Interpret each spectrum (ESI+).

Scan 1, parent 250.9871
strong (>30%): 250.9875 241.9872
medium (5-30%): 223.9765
Reads as inorganic or metal-containing ion. RT 79.4 min.

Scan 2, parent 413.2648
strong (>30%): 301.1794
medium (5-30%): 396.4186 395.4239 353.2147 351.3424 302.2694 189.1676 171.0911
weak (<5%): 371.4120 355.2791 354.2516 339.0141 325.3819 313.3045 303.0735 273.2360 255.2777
Ion formula probably C24H38NaO4+. Likely class: Phenol esters. RT 79.3 min.
Peaks: 301.1794 C19H25O3+

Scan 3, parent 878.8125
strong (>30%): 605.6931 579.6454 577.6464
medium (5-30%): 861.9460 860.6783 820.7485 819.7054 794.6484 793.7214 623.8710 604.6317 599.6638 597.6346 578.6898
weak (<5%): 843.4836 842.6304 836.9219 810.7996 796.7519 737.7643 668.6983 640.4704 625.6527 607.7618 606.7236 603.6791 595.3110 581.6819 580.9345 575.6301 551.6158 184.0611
Ion formula probably C55H108NO6+. RT 79.4 min.
Peaks: 579.6454 C40H83O+ | 597.6346 C43H81+ | 605.6931 C43H89+

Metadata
Species: Papio anubis
Instrument: LTQ Orbitrap Velos (Thermo Scientific)
This injection: material: fetal cardiac tissue
Project: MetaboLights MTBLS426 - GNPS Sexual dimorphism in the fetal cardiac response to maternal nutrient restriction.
Tags: Papio anubis
MassIVE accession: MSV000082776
